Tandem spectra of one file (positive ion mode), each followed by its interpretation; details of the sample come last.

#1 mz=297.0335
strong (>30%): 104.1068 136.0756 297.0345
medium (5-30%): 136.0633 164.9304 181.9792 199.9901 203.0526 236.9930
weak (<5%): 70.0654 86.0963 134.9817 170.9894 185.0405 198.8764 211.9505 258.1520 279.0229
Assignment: Ion formula probably C7H15NaO9P+. This ion alone may not settle the call. Much of the strong signal is not assigned to this ion. tR 0.3 min.

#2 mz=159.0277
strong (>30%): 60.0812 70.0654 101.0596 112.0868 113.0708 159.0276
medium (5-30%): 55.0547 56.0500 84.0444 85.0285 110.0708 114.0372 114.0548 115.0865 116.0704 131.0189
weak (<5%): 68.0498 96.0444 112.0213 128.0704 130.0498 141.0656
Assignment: Likely inorganic or metal-containing ion. A better scan would help confirm this. tR 0.3 min.

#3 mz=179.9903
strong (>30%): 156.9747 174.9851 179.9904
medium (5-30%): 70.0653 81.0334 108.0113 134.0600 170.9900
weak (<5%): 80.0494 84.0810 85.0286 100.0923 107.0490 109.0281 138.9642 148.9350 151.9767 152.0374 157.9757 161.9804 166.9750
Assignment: Likely inorganic or metal-containing ion. A better scan would help confirm this. tR 0.3 min.

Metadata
Organism: Mus musculus
Acquired on: Q Exactive
Study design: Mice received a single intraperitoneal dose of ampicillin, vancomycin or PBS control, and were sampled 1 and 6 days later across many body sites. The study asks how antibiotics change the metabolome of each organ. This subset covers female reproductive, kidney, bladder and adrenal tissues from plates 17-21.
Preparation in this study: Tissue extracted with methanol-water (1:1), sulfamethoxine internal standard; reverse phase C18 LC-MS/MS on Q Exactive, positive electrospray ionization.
Extract: methanol-water (1:1)
Sex: female
Material: kidney
Method: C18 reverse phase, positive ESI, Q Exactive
Data set: ABX 3D Mouse Plates 17-21
